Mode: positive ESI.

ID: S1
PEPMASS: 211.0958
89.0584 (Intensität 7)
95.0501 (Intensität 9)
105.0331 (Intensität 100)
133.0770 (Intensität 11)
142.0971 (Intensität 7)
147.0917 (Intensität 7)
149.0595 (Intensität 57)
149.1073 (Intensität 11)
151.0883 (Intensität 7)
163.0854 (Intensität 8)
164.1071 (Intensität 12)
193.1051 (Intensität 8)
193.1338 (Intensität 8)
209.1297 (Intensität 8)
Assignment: Likely formula C11H14O4 ([M+H]+, ion C11H15O4+). Confidence 0.80. Retention time: 0.6 min.
Peaks:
- m/z 89.0584 C4H9O2+
- m/z 95.0501 C6H7O+
- m/z 105.0331 C7H5O+
- m/z 149.0595 C9H9O2+ (loss of C2H6O2)
Chance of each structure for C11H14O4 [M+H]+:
- 2-(2-Hydroxyethoxy)ethyl benzoate, O=C(OCCOCCO)c1ccccc1 0.39
- 2-(1-hydroxyethoxy)ethyl benzoate, CC(O)OCCOC(=O)c1ccccc1 0.03
- other 0.58

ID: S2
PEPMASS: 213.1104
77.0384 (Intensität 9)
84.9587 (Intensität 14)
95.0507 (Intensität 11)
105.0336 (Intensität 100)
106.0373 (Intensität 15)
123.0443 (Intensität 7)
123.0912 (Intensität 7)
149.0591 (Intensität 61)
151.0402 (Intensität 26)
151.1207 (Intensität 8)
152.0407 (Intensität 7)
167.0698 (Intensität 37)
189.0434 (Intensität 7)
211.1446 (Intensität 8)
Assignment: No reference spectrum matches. Formula candidates: C11H17O4+ (score 0.08, explains 50%). Small ions: 123.0912 C7H11N2+, 77.0384 C6H5+. Retention time: 0.9 min.

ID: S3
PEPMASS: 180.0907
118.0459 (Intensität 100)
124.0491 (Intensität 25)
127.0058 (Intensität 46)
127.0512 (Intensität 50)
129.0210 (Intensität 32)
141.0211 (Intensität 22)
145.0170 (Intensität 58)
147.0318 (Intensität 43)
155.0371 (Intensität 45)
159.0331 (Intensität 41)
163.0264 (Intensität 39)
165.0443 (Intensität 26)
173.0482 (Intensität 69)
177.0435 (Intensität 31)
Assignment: Reads as calcium adduct ion (CaC5H18NO3+). Confidence 0.52. Retention time: 1.0 min.

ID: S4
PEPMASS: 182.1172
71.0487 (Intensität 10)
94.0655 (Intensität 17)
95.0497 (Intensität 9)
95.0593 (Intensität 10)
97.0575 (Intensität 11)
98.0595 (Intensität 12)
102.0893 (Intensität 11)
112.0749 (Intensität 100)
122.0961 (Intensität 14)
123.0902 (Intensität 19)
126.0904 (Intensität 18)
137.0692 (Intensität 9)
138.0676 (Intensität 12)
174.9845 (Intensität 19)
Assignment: Likely formula C10H15NO2 ([M+H]+, ion C10H16NO2+). Confidence 0.81. Retention time: 0.7 min.
Peaks:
- m/z 71.0487 C4H7O+
- m/z 94.0655 C6H8N+ (loss of C4H8O2)
- m/z 95.0497 C6H7O+ (loss of C4H9NO)
- m/z 98.0595 C5H8NO+ (loss of C5H8O)
- m/z 112.0749 C6H10NO+ (loss of C4H6O)
- m/z 122.0961 C8H12N+ (loss of C2H4O2)
- m/z 126.0904 C7H12NO+ (loss of C3H4O)

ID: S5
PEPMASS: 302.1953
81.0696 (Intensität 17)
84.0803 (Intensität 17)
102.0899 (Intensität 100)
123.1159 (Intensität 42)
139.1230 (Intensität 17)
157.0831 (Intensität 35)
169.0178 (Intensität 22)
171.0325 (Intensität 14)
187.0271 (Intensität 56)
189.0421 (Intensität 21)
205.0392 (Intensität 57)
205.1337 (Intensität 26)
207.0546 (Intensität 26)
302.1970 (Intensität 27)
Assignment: Tentative composition C15H28NO5+. A better scan would help confirm this. Some main peaks are unassigned, so the spectrum may be mixed. Retention time: 0.8 min.

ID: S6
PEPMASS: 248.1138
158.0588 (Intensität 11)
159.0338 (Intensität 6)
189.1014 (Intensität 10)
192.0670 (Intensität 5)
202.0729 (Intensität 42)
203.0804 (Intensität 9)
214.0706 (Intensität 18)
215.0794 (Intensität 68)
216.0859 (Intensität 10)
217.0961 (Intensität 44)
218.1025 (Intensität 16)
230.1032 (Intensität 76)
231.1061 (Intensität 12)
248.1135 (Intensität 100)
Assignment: Likely formula C11H13N5O2 ([M+H]+, ion C11H14N5O2+). A better scan would help confirm this. Confidence 0.72. Retention time: 0.9 min.
Peaks:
- m/z 202.0729 C9H8N5O+ (loss of C2H6O)
- m/z 214.0706 C10H8N5O+ (loss of CH6O)
- m/z 216.0859 C10H10N5O+ (loss of CH4O)
- m/z 218.1025 C10H12N5O+ (loss of CH2O)
- m/z 230.1032 C11H12N5O+ (loss of H2O)
- m/z 248.1135 C11H14N5O2+ (precursor)
Chance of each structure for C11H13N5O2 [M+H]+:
- CC(CO)c1cn2c3nc[nH]c3c(=O)n(C)c2n1 (in silico) 0.12
- other 0.88

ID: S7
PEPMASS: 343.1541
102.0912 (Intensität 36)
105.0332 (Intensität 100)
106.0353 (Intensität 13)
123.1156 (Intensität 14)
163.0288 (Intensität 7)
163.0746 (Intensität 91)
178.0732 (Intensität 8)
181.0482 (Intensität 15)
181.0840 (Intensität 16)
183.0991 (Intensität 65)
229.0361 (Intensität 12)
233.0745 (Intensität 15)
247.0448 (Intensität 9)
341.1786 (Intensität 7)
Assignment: Tentatively Di(propylene glycol) dibenzoate, CC(COCC(C)OC(=O)c1ccccc1)OC(=O)c1ccccc1 (C20H22O5, [M+H]+). Likely class: Benzene and substituted derivatives. Confidence 0.53. Retention time: 1.2 min.
Peaks:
- m/z 105.0332 C7H5O+
- m/z 123.1156 C9H15+
- m/z 163.0746 C10H11O2+
- m/z 181.0482 C9H9O4+
Chance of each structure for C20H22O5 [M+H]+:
- Di(propylene glycol) dibenzoate, CC(COCC(C)OC(=O)c1ccccc1)OC(=O)c1ccccc1 0.53
- 2-(2-benzoyloxypropoxy)propyl benzoate, CC(COC(=O)c1ccccc1)OCC(C)OC(=O)c1ccccc1 0.20
- 3-(3-benzoyloxypropoxy)propyl benzoate, O=C(OCCCOCCCOC(=O)c1ccccc1)c1ccccc1 0.06
- 2-(1-benzoyloxypropan-2-yloxy)propyl benzoate, CC(COC(=O)c1ccccc1)OC(C)COC(=O)c1ccccc1 0.06
- other 0.15

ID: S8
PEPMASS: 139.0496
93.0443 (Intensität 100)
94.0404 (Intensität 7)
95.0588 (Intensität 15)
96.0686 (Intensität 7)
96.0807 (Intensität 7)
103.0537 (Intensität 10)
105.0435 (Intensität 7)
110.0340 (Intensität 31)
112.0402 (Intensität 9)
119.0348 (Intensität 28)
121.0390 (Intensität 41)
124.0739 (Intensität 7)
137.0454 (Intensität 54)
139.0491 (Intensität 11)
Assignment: Likely Urocanic acid, O=C(O)C=Cc1cnc[nH]1 (C6H6N2O2, [M+H]+). Likely class: Azoles. Confidence 0.81. Retention time: 0.4 min.
Peaks:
- m/z 93.0443 C5H5N2+ (loss of CH2O2)
- m/z 121.0390 C6H5N2O+ (loss of H2O)
- m/z 139.0491 C6H7N2O2+ (precursor)
Chance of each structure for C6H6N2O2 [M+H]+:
- Urocanic acid, O=C(O)C=Cc1cnc[nH]1 0.81
- 2-(1H-pyrimidin-6-ylidene)acetic acid, O=C(O)C=C1C=CN=CN1 0.06
- other 0.13

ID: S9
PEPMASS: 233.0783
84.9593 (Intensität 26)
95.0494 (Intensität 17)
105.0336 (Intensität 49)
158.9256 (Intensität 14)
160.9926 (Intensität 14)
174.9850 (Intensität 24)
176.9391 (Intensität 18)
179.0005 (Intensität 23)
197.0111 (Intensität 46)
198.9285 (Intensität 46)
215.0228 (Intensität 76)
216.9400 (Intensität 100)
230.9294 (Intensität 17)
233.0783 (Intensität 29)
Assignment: Likely inorganic or metal-containing ion. A better scan would help confirm this. Confidence 0.78. Retention time: 0.0 min.

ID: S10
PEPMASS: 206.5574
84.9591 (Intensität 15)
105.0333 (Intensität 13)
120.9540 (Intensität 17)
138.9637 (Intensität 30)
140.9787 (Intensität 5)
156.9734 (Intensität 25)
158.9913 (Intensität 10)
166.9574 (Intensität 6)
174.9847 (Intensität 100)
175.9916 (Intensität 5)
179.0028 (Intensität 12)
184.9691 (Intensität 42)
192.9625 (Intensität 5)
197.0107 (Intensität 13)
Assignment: Likely inorganic or metal-containing ion. Confidence 0.80. Retention time: 0.1 min.

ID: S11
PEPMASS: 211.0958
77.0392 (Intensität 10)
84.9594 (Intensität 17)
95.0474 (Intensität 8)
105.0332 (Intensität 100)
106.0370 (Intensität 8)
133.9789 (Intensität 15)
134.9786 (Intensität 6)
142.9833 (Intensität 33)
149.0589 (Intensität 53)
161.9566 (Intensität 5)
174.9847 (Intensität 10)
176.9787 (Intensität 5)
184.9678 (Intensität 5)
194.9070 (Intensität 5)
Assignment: Likely 2-(2-Hydroxyethoxy)ethyl benzoate, O=C(OCCOCCO)c1ccccc1 (C11H14O4, [M+H]+). Confidence 0.72. Retention time: 0.1 min.
Peaks:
- m/z 77.0392 C6H5+ phenyl
- m/z 105.0332 C7H5O+ benzoyl
- m/z 149.0589 C9H9O2+ (loss of C2H6O2)
Chance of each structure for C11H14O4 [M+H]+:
- 2-(2-Hydroxyethoxy)ethyl benzoate, O=C(OCCOCCO)c1ccccc1 0.72
- other 0.28

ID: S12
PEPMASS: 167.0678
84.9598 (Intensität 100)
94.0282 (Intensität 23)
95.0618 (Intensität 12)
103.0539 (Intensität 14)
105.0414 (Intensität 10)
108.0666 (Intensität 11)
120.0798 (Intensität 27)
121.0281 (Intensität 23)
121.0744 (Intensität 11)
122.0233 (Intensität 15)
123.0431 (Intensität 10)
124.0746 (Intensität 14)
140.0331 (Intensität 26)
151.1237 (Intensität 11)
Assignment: Likely inorganic or metal-containing ion. A better scan would help confirm this. Confidence 0.75. Retention time: 0.6 min.

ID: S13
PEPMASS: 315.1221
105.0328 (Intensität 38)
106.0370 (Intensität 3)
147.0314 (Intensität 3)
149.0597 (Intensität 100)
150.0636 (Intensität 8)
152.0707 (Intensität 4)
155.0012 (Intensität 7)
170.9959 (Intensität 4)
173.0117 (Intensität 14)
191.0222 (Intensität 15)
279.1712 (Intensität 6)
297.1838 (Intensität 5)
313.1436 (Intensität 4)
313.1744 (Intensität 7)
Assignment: Tentatively Diethylene glycol dibenzoate, O=C(OCCOCCOC(=O)c1ccccc1)c1ccccc1 (C18H18O5, [M+H]+). Confidence 0.53. Retention time: 0.5 min.
Peaks:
- m/z 105.0328 C7H5O+
- m/z 149.0597 C9H9O2+
Chance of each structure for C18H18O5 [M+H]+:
- Diethylene glycol dibenzoate, O=C(OCCOCCOC(=O)c1ccccc1)c1ccccc1 0.53
- other 0.47

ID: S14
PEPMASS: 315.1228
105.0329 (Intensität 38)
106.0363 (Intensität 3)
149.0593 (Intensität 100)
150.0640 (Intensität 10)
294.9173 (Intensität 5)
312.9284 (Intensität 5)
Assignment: Tentatively Diethylene glycol dibenzoate, O=C(OCCOCCOC(=O)c1ccccc1)c1ccccc1 (C18H18O5, [M+H]+). Confidence 0.55. Retention time: 0.1 min.
Peaks:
- m/z 105.0329 C7H5O+
- m/z 149.0593 C9H9O2+
Chance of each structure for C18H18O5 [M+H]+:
- Diethylene glycol dibenzoate, O=C(OCCOCCOC(=O)c1ccccc1)c1ccccc1 0.55
- other 0.45

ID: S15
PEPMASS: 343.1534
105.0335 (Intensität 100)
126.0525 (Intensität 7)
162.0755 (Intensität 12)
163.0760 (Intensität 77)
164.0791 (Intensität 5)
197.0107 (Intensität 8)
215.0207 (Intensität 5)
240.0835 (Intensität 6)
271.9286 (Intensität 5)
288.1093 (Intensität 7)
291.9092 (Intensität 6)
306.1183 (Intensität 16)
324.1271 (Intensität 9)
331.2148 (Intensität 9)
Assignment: [M+H]+ of C20H22O5; a weak lead is Di(propylene glycol) dibenzoate, CC(COCC(C)OC(=O)c1ccccc1)OC(=O)c1ccccc1 or something close to it. Confidence 0.70. Retention time: 0.2 min.
Peaks:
- m/z 105.0335 C7H5O+
- m/z 163.0760 C10H11O2+
Chance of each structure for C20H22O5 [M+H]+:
- Di(propylene glycol) dibenzoate, CC(COCC(C)OC(=O)c1ccccc1)OC(=O)c1ccccc1 0.44
- 3-(3-benzoyloxypropoxy)propyl benzoate, O=C(OCCCOCCCOC(=O)c1ccccc1)c1ccccc1 0.13
- 2-(2-benzoyloxypropoxy)propyl benzoate, CC(COC(=O)c1ccccc1)OCC(C)OC(=O)c1ccccc1 0.12
- 3-(2-benzoyloxypropoxy)propyl benzoate, CC(COCCCOC(=O)c1ccccc1)OC(=O)c1ccccc1 0.04
- other 0.27

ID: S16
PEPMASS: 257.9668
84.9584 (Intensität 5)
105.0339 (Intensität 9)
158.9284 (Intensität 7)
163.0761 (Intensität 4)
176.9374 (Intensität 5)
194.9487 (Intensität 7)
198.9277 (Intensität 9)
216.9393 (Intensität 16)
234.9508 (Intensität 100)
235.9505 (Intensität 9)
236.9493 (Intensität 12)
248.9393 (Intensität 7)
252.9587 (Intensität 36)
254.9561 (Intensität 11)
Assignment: Likely inorganic or metal-containing ion. Confidence 0.80. Retention time: 0.1 min.

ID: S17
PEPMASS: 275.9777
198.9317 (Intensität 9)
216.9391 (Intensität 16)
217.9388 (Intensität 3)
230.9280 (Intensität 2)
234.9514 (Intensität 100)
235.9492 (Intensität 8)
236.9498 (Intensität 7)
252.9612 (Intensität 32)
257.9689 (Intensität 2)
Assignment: Likely inorganic or metal-containing ion. Confidence 0.80. Retention time: 0.2 min.

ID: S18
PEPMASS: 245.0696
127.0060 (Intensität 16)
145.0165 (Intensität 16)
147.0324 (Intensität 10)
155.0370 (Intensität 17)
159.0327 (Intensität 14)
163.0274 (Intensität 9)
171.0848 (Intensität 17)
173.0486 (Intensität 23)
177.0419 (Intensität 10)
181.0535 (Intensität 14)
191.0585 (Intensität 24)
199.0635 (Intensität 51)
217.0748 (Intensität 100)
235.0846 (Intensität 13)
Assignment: Likely metal adduct ion. A better scan would help confirm this. Confidence 0.83. Retention time: 0.9 min.

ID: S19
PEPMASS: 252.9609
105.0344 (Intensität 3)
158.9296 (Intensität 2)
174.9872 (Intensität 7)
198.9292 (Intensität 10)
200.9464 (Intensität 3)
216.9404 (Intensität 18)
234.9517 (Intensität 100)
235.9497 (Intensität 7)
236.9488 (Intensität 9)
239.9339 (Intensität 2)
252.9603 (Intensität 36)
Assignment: Likely inorganic or metal-containing ion. Confidence 0.80. Retention time: 0.1 min.

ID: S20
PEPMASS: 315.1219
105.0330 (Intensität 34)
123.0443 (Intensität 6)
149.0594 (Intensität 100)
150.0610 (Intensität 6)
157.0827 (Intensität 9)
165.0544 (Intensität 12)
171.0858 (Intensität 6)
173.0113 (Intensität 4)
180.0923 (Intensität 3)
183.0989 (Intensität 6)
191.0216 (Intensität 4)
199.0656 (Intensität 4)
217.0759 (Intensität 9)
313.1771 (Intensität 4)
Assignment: Likely Diethylene glycol dibenzoate, O=C(OCCOCCOC(=O)c1ccccc1)c1ccccc1 (C18H18O5, [M+H]+). A better scan would help confirm this. Confidence 0.74. Retention time: 1.0 min.
Peaks:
- m/z 105.0330 C7H5O+ benzoyl
- m/z 123.0443 C7H7O2+
- m/z 149.0594 C9H9O2+
- m/z 165.0544 C9H9O3+
Chance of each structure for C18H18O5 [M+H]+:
- Diethylene glycol dibenzoate, O=C(OCCOCCOC(=O)c1ccccc1)c1ccccc1 0.74
- other 0.26

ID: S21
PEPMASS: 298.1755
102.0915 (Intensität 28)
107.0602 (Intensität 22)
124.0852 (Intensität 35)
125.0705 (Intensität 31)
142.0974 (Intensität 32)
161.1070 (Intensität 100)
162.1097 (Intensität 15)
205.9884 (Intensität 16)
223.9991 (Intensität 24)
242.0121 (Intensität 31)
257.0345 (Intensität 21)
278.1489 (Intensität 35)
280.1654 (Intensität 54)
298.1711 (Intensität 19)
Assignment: Tentative composition C14H24N3O4+. Confidence 0.61. Retention time: 0.8 min.
Peaks:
- m/z 102.0915 C5H12NO+
- m/z 107.0602 C6H7N2+
- m/z 125.0705 C6H9N2O+
- m/z 142.0974 C6H12N3O+
- m/z 161.1070 C10H13N2+
- m/z 280.1654 C14H22N3O3+ (loss of H2O)

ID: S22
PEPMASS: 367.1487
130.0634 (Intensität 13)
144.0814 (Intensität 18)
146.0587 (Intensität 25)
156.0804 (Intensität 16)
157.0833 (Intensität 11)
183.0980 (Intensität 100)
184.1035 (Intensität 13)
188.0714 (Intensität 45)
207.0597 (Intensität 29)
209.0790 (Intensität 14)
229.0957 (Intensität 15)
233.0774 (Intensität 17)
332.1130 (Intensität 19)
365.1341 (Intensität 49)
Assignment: Likely formula C17H22N2O7 ([M+H]+, ion C17H23N2O7+). Confidence 0.87. Retention time: 0.9 min.
Peaks:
- m/z 144.0814 C10H10N+
- m/z 146.0587 C9H8NO+
- m/z 156.0804 C11H10N+
- m/z 183.0980 C5H15N2O5+
- m/z 188.0714 C11H10NO2+
- m/z 207.0597 C6H11N2O6+
- m/z 209.0790 C11H13O4+
- m/z 229.0957 C13H13N2O2+
- m/z 233.0774 C8H13N2O6+
- m/z 332.1130 C17H18NO6+ (loss of H2O + NH3)

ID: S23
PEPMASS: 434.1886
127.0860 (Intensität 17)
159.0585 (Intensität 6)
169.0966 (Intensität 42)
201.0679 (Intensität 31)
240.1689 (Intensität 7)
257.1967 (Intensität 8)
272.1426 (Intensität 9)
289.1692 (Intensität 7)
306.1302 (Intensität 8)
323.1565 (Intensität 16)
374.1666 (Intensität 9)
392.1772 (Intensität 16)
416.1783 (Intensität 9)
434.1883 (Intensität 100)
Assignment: Likely formula C17H31N5O4S2 ([M+H]+, ion C17H32N5O4S2+). Confidence 0.84. Retention time: 0.4 min.
Peaks:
- m/z 127.0860 C6H11N2O+
- m/z 159.0585 C6H11N2OS+
- m/z 169.0966 C8H13N2O2+
- m/z 240.1689 C12H22N3O2+
- m/z 257.1967 C12H25N4O2+
- m/z 272.1426 C12H22N3O2S+
- m/z 289.1692 C12H25N4O2S+
- m/z 306.1302 C12H24N3O2S2+
- m/z 323.1565 C12H27N4O2S2+
- m/z 374.1666 C15H28N5O2S2+ (loss of C2H4O2)
- m/z 392.1772 C15H30N5O3S2+ (loss of C2H2O)
- m/z 416.1783 C17H30N5O3S2+ (loss of H2O)
- m/z 434.1883 C17H32N5O4S2+ (precursor)

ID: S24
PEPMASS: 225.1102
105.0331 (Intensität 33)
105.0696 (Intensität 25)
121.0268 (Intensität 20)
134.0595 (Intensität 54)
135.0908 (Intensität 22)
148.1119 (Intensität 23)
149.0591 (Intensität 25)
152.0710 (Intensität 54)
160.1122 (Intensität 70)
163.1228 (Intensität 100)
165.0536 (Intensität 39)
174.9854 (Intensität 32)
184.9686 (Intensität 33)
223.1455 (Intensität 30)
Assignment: Tentative composition C10H18NaO4+. This spectrum alone may not be enough to confirm it. Some main peaks are unassigned, so the spectrum may be mixed. Retention time: 0.8 min.

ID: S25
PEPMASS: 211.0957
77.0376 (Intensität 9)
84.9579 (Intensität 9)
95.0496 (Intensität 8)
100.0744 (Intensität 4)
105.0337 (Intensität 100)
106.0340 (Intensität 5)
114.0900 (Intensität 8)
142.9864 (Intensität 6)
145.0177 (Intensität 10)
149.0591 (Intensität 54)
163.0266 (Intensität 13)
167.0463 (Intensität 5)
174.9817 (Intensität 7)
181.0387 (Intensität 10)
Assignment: Tentatively 2-(2-Hydroxyethoxy)ethyl benzoate, O=C(OCCOCCO)c1ccccc1 (C11H14O4, [M+H]+). A better scan would help confirm this. Confidence 0.68. Retention time: 1.1 min.
Peaks:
- m/z 77.0376 C6H5+
- m/z 95.0496 C6H7O+
- m/z 105.0337 C7H5O+
- m/z 149.0591 C9H9O2+ (loss of C2H6O2)
Chance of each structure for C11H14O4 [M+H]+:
- 2-(2-Hydroxyethoxy)ethyl benzoate, O=C(OCCOCCO)c1ccccc1 0.68
- other 0.32

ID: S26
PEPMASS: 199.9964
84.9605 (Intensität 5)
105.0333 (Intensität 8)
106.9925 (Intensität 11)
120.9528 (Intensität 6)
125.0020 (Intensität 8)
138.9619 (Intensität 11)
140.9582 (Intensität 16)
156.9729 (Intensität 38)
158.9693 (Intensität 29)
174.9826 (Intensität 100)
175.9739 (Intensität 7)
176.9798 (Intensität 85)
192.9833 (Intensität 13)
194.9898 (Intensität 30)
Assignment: Likely inorganic or metal-containing ion. Confidence 0.80. Retention time: 0.2 min.

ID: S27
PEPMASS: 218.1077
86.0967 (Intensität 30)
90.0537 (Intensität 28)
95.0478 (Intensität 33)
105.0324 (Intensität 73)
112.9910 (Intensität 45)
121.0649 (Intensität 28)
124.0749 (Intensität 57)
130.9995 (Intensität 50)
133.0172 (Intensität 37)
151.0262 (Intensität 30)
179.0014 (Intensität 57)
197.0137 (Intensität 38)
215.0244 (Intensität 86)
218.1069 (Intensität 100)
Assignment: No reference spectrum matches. No formula scored well. Small ions: 86.0967 C5H12N+. Retention time: 0.6 min.

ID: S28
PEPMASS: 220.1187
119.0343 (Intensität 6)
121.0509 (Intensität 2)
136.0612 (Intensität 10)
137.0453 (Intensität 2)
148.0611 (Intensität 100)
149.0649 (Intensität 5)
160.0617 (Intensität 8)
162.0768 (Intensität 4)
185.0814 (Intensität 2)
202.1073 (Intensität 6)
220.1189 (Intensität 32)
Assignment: Tentatively Zeatin, CC(=CCNc1nc[nH]c2ncnc1-2)CO (C10H13N5O, [M+H]+). Likely class: Imidazopyrimidines. Confidence 0.58. Retention time: 0.4 min.
Peaks:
- m/z 119.0343 C5H3N4+
- m/z 136.0612 C5H6N5+ (loss of C5H8O)
- m/z 148.0611 C6H6N5+ (loss of C4H8O)
- m/z 160.0617 C7H6N5+ (loss of C3H8O)
- m/z 162.0768 C7H8N5+ (loss of C3H6O)
- m/z 202.1073 C10H12N5+ (loss of H2O)
- m/z 220.1189 C10H14N5O+ (precursor)
Chance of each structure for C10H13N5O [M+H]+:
- Zeatin, CC(=CCNc1nc[nH]c2ncnc1-2)CO 0.58
- 3-ethyl-1-(7H-purin-6-yl)azetidin-3-ol, CCC1(O)CN(c2ncnc3nc[nH]c23)C1 0.09
- other 0.33

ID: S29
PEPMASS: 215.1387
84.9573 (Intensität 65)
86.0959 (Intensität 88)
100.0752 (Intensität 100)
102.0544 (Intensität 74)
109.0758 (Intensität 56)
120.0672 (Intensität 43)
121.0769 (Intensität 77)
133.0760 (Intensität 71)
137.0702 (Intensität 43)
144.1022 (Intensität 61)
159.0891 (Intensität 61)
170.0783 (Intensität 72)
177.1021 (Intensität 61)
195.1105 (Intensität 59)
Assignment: Tentative composition C10H19N2O3+. Retention time: 0.5 min.

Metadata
Sample origin: Homo sapiens
Mass spectrometer: impact
Sample metadata: clinical group: healthy; extract: methanol-water (1:1); method: C18 reverse phase, positive ESI, Bruker Maxis Impact; material: feces
Project: SEED Grants - - Fecal
